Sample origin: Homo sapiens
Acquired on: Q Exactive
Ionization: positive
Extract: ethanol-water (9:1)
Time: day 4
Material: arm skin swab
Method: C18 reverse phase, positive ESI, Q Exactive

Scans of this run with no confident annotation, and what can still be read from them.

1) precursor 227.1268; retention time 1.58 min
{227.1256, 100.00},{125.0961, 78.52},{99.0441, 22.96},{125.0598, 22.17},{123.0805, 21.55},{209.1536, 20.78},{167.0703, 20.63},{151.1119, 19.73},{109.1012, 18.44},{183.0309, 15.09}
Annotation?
Formula candidates: C12H19O4+ 0.79. Assuming C12H19O4+: fragment formulas: 167.0703 C9H11O3+, 151.1119 C10H15O+, 125.0961 C8H13O+, 125.0598 C7H9O2+, 109.1012 C8H13+, 99.0441 C5H7O2+.

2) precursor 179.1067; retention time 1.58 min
{119.0492, 100.00} = C8H7O+ (loss of C3H8O),{179.1067, 60.29} = C11H15O2+ (precursor),{133.1012, 54.62} = C10H13+ (loss of CH2O2),{161.0962, 46.52} = C11H13O+ (loss of H2O),{58.0656, 39.24},{71.0495, 34.64} = C4H7O+,{107.0492, 34.55} = C7H7O+ (loss of C4H8O),{91.0542, 32.81} = C7H7+ (loss of C4H8O2),{121.0648, 25.33} = C8H9O+ (loss of C3H6O),{105.0335, 22.89} = C7H5O+ (loss of C4H10O)
What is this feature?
Likely formula C11H14O2 ([M+H]+, ion C11H15O2+).

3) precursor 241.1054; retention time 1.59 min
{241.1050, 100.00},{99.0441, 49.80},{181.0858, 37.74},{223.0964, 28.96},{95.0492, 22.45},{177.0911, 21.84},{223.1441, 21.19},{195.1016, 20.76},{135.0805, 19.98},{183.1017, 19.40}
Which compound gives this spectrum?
Small ions: 135.0805 C9H11O+, 99.0441 C5H7O2+, 95.0492 C6H7O+.

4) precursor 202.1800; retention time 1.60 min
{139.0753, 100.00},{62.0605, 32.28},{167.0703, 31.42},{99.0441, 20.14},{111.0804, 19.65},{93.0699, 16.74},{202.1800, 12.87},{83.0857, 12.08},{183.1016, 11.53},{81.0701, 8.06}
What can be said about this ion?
Best ion formula, uncertain: C11H24NO2+. Some main peaks are unassigned, so the spectrum may be mixed.

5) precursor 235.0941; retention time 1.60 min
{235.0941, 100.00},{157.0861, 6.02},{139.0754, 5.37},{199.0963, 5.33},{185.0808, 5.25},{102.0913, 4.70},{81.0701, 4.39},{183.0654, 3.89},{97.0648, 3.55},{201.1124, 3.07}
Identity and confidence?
Small ions: 157.0861 C8H13O3+, 81.0701 C6H9+.

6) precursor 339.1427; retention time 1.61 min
{339.1419, 100.00} = C15H24NaO7+ (precursor),{239.0889, 11.06} = C10H16NaO5+,{321.1313, 6.70} = C15H22NaO6+ (loss of H2O),{139.0390, 3.77} = C7H7O3+,{185.0810, 2.95} = C9H13O4+,{101.0595, 1.91} = C5H9O2+,{240.0939, 1.87},{123.0418, 0.94} = C5H8NaO2+,{109.0648, 0.79} = C7H9O+,{153.0549, 0.72} = C8H9O3+
Best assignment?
Best ion formula, uncertain: C15H24NaO7+.

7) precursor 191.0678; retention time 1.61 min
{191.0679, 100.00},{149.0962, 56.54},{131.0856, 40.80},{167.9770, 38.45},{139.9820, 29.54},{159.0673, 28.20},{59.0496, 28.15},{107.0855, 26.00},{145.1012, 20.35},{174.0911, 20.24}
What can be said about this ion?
Composition C9H12NaO3+; not identified further. This ion alone may not settle the call. Some main peaks are unassigned, so the spectrum may be mixed.

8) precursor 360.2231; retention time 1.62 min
{87.0442, 100.00} = C4H7O2+,{181.0495, 29.76} = C9H9O4+,{131.0703, 23.90} = C6H11O3+,{219.1228, 10.53},{217.0385, 9.69},{89.0598, 9.63} = C4H9O2+,{113.0597, 7.06} = C6H9O2+,{163.0754, 5.43} = C10H11O2+,{307.1752, 4.71} = C14H27O7+ (loss of 2 H2O + NH3),{175.0965, 4.49} = C8H15O4+
Annotation?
Best ion formula, uncertain: C14H34NO9+.

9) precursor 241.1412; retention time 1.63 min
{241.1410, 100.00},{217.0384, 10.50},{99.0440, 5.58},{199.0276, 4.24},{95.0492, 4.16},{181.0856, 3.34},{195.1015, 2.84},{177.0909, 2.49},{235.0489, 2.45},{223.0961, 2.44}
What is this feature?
Composition C11H22NaO4+; not identified further. This ion alone may not settle the call.

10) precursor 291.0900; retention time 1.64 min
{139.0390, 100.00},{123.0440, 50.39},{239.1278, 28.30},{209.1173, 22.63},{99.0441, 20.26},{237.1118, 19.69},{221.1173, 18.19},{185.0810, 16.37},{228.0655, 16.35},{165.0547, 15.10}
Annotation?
Small ions: 99.0441 C5H7O2+. Formula candidates: C12H19O6S+ 0.34.

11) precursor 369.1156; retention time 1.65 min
{369.1155, 100.00} = C15H22NaO9+ (precursor),{145.0860, 22.01} = C7H13O3+,{127.0753, 4.81} = C7H11O2+,{71.0493, 2.71} = C4H7O+,{131.0703, 2.66} = C6H11O3+,{191.0917, 2.34} = C8H15O5+,{185.0804, 2.11} = C9H13O4+,{351.1777, 1.87},{113.0596, 1.14} = C6H9O2+,{99.0442, 0.99} = C5H7O2+
What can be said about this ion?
Likely formula C15H22O9 ([M+Na]+, ion C15H22NaO9+). This scan alone may not settle the call.

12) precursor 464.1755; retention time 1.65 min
{127.0390, 100.00} = C6H7O3+,{103.0390, 79.93} = C4H7O3+,{145.0496, 74.71} = C6H9O4+,{85.0285, 58.30} = C4H5O2+,{163.0602, 26.07} = C6H11O5+,{97.0285, 22.66} = C5H5O2+,{249.0754, 21.42} = C13H13O5+,{207.0651, 17.57} = C11H11O4+,{109.0285, 17.29} = C6H5O2+,{231.0652, 14.84} = C13H11O4+
Identity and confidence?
[M+NH4]+ of C19H26O12; a weak lead is COc1cc(OC2OC(COC(=O)CC(C)(O)CC(=O)O)C(O)C(O)C2O)ccc1O or something close to it.
Chance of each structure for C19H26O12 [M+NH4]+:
COc1cc(OC2OC(COC(=O)CC(C)(O)CC(=O)O)C(O)C(O)C2O)ccc1O: 0.28
other: 0.72

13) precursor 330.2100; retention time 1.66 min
{87.0442, 100.00} = C4H7O2+,{203.0590, 28.56},{175.0966, 27.73} = C8H15O4+,{221.0692, 8.48},{263.1485, 6.27} = C12H23O6+ (loss of CH9NO2),{88.0475, 5.53},{131.0704, 5.46} = C6H11O3+,{185.0807, 4.82},{201.0429, 4.57},{89.0598, 4.49} = C4H9O2+
What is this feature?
Best ion formula, uncertain: C13H32NO8+. This ion alone may not settle the call.

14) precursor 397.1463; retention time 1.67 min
{397.1464, 100.00} = C17H26NaO9+ (precursor),{167.0704, 40.94} = C9H11O3+,{235.0939, 16.21} = C11H16NaO4+,{234.0863, 13.28} = C11H15NaO4+•,{185.0422, 4.68} = C6H10NaO5+,{345.1334, 3.74},{185.0811, 1.96} = C9H13O4+,{191.0705, 1.66} = C11H11O3+,{236.0981, 1.51},{219.0630, 1.45}
Which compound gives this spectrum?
[M+Na]+ of C17H26O9; a weak lead is Dihydrosyringin, COc1cc(CCCO)cc(OC)c1OC1OC(CO)C(O)C(O)C1O or something close to it.
Chance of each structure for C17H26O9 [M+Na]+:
Dihydrosyringin, COc1cc(CCCO)cc(OC)c1OC1OC(CO)C(O)C(O)C1O: 0.41
other: 0.59

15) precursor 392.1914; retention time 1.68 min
{213.1122, 100.00} = C11H17O4+,{167.0703, 62.60} = C9H11O3+,{163.0755, 37.57} = C10H11O2+,{195.1016, 35.45} = C11H15O3+,{149.0234, 14.40} = C8H5O3+,{214.1154, 12.49},{107.0491, 9.70} = C7H7O+,{135.0805, 6.90} = C9H11O+,{168.0737, 5.67},{164.0789, 4.35}
Identity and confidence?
[M+NH4]+ of C17H26O9; a weak lead is Dihydrosyringin, COc1cc(CCCO)cc(OC)c1OC1OC(CO)C(O)C(O)C1O or something close to it. Class: Organooxygen compounds.
Chance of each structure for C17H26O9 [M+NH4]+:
Dihydrosyringin, COc1cc(CCCO)cc(OC)c1OC1OC(CO)C(O)C(O)C1O: 0.62
other: 0.38

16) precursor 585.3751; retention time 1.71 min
{102.0914, 100.00} = C5H12NO+,{202.1073, 24.73} = C9H16NO4+,{585.3749, 24.07} = C30H53N2O9+ (precursor),{123.1168, 15.37} = C9H15+,{284.1848, 10.76} = C15H26NO4+,{84.0809, 10.10} = C5H10N+,{385.2697, 5.10} = C20H37N2O5+,{128.1069, 4.77} = C7H14NO+,{81.0701, 4.49} = C6H9+,{103.0947, 4.46}
Which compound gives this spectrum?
Best ion formula, uncertain: C30H53N2O9+.
Chance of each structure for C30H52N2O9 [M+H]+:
CC1(C)CC(OC(=O)CCC(=O)OC2CC(C)(C)N(CCOC(=O)CCC(=O)O)C(C)(C)C2)CC(C)(C)N1CCO (in silico): 0.10
other: 0.90

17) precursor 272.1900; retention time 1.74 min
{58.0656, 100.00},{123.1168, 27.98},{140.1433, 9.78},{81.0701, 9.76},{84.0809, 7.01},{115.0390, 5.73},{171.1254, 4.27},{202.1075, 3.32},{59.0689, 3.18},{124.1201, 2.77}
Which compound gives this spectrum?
Small ions: 140.1433 C9H18N+, 123.1168 C9H15+, 84.0809 C5H10N+, 81.0701 C6H9+, 58.0656 C3H8N+.

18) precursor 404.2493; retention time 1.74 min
{87.0442, 100.00} = C4H7O2+,{123.1168, 38.57} = C9H15+,{85.0285, 23.79} = C4H5O2+,{207.1380, 22.71} = C13H19O2+,{89.0598, 18.26} = C4H9O2+,{131.0702, 13.82} = C6H11O3+,{133.0860, 12.12} = C6H13O3+,{175.0966, 11.14} = C8H15O4+,{113.0597, 11.02} = C6H9O2+,{189.1274, 8.25} = C13H17O+
Which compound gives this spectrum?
Best ion formula, uncertain: C16H38NO10+. This ion alone may not settle the call.

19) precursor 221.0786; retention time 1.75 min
{221.0786, 100.00} = C10H14NaO4+ (precursor),{161.0962, 7.65},{136.1122, 4.47},{175.0275, 4.45},{203.1067, 4.18},{95.0491, 3.68} = C6H7O+,{133.1012, 3.56},{175.1120, 3.49},{87.0441, 3.47} = C4H7O2+,{175.0753, 3.20}
Best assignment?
Best ion formula, uncertain: C10H14NaO4+.

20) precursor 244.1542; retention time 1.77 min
{123.0805, 100.00},{149.0962, 82.03} = C10H13O+ (loss of C2H9NO3),{207.1382, 75.59},{167.1069, 65.33} = C10H15O2+ (loss of C2H7NO2),{95.0492, 58.74} = C6H7O+,{99.0441, 55.62} = C5H7O2+,{107.0856, 54.15} = C8H11+,{81.0701, 49.15} = C6H9+,{101.0598, 44.53} = C5H9O2+,{95.0856, 41.43} = C7H11+
Best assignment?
Likely formula C12H18O4 ([M+NH4]+, ion C12H22NO4+).

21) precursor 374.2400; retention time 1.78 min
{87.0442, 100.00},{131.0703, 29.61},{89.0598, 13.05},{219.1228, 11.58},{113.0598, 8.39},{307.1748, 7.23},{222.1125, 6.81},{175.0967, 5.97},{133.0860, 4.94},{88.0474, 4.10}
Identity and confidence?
Small ions: 131.0703 C6H11O3+, 113.0598 C6H9O2+, 89.0598 C4H9O2+, 87.0442 C4H7O2+.

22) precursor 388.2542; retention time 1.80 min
{89.0598, 100.00} = C4H9O2+ (*CCOCCO),{133.0859, 60.64} = C6H13O3+ (*CCOCCOCCO),{371.2276, 19.87} = C16H35O9+ (loss of NH3),{177.1121, 17.20} = C8H17O4+ (*CCOCCOCCOCCO),{372.2308, 4.36},{134.0892, 4.16},{90.0630, 4.08},{95.0856, 3.95},{207.1380, 3.60},{87.0441, 3.59}
Annotation?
[M+NH4]+ of C16H34O9, probably Octaethylene glycol, OCCOCCOCCOCCOCCOCCOCCOCCO. Class: Organooxygen compounds.
Chance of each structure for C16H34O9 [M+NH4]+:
Octaethylene glycol, OCCOCCOCCOCCOCCOCCOCCOCCO: 0.89
other: 0.11

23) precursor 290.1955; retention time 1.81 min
{139.0390, 100.00} = C7H7O3+,{183.1015, 94.97},{202.1072, 84.03} = C9H16NO4+ (loss of C5H12O),{123.1168, 81.20} = C9H15+,{209.1537, 73.54} = C13H21O2+ (loss of CH7NO3),{81.0700, 63.96} = C6H9+,{290.1964, 63.48} = C14H28NO5+ (precursor),{143.0943, 62.99},{123.0440, 62.94} = C7H7O2+,{237.1125, 62.30}
What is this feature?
Best ion formula, uncertain: C14H28NO5+. This scan alone may not settle the call.

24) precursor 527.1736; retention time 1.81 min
{283.1511, 100.00} = C13H24NaO5+,{267.1202, 71.00} = C12H20NaO5+,{527.1736, 64.79} = C22H32NaO13+ (precursor),{207.0655, 17.93} = C11H11O4+,{284.1553, 17.92},{293.1168, 16.50} = C19H17O3+,{140.0683, 15.69},{268.1232, 15.52},{185.0807, 15.42} = C9H13O4+,{265.1411, 13.79} = C13H22NaO4+
Best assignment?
Best ion formula, uncertain: C22H32NaO13+.

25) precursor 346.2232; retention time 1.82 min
{265.1432, 100.00} = C15H21O4+ (loss of C2H11NO2),{283.1535, 92.04} = C15H23O5+ (loss of C2H9NO),{121.1012, 33.30},{99.0441, 32.13} = C5H7O2+,{137.0596, 22.53} = C8H9O2+,{247.1328, 21.15} = C15H19O3+ (loss of C2H13NO3),{266.1466, 19.87},{183.1018, 19.58} = C10H15O3+,{299.1157, 17.59},{181.0862, 14.53} = C10H13O3+
Identity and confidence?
Best ion formula, uncertain: C17H32NO6+.

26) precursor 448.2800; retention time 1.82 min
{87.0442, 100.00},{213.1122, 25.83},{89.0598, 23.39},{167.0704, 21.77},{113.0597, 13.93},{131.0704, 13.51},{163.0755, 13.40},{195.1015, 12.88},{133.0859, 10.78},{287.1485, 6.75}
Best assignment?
Small ions: 131.0704 C6H11O3+, 89.0598 C4H9O2+, 87.0442 C4H7O2+. Formula candidates: C24H38N3O5+ 0.38; C22H43NO6P+ 0.08.

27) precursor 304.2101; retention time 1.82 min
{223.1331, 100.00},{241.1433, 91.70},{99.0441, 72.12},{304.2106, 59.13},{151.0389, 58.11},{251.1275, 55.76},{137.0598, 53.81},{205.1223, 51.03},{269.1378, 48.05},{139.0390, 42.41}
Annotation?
Small ions: 99.0441 C5H7O2+. Formula candidates: C15H30NO5+ 0.19.

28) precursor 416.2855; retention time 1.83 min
{89.0598, 100.00} = C4H9O2+,{133.0859, 84.77} = C6H13O3+,{371.2275, 44.68} = C16H35O9+ (loss of C2H7N),{177.1122, 26.66} = C8H17O4+,{416.2853, 11.63} = C18H42NO9+ (precursor),{103.0391, 9.58} = C4H7O3+,{372.2320, 7.70},{87.0443, 6.75} = C4H7O2+,{134.0893, 5.25},{327.2013, 5.15} = C14H31O8+ (loss of C4H11NO)
Best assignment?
Likely formula C18H38O9 ([M+NH4]+, ion C18H42NO9+). Class: Organooxygen compounds.
Chance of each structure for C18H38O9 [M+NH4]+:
3,6,9,12,15,18,21,24-octaoxahexacosan-1-ol, CCOCCOCCOCCOCCOCCOCCOCCOCCO: 0.41
other: 0.59

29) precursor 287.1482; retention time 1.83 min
{167.0703, 100.00} = C9H11O3+,{163.0754, 50.54},{195.1015, 40.53} = C11H15O3+ (loss of C3H8O3),{213.1121, 39.60} = C11H17O4+ (loss of C3H6O2),{107.0491, 29.81} = C7H7O+,{135.0804, 15.88} = C9H11O+,{207.1380, 14.20} = C13H19O2+ (loss of CH4O4),{168.0737, 10.16},{149.0962, 8.36} = C10H13O+,{193.0858, 8.09} = C11H13O3+ (loss of C3H10O3)
Which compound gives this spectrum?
Likely formula C14H22O6 ([M+H]+, ion C14H23O6+).
Chance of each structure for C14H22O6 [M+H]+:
COc1cc(CCCO)cc(OC)c1OC(CO)CO: 0.14
other: 0.86

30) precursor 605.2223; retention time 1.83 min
{181.0495, 100.00} = C9H9O4+,{605.2206, 35.08} = C28H38NaO13+ (precursor),{182.0529, 15.94},{167.0703, 12.22} = C9H11O3+,{199.0600, 9.68} = C9H11O5+,{177.0546, 8.23} = C10H9O3+,{209.0811, 7.31} = C11H13O4+,{325.0919, 6.34} = C15H17O8+,{343.1027, 6.30} = C15H19O9+,{227.0916, 6.10} = C11H15O5+
Best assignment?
Likely formula C28H38O13 ([M+Na]+, ion C28H38NaO13+). This scan alone may not settle the call.
Chance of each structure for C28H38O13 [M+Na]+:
Lyoniresinol 9'-glucoside, COc1cc(C2c3c(cc(OC)c(O)c3OC)CC(CO)C2COC2OC(CO)C(O)C(O)C2O)cc(OC)c1O: 0.17
COc1cc(CC2COC(c3cc(OC)c(O)c(OC)c3)C2COC2OC(CO)C(O)C(O)C2O)cc(OC)c1O: 0.07
Lyoniresinol 9-glucoside, COc1cc(C2c3c(cc(OC)c(O)c3OC)CC(COC3OC(CO)C(O)C(O)C3O)C2CO)cc(OC)c1O: 0.03
other: 0.73
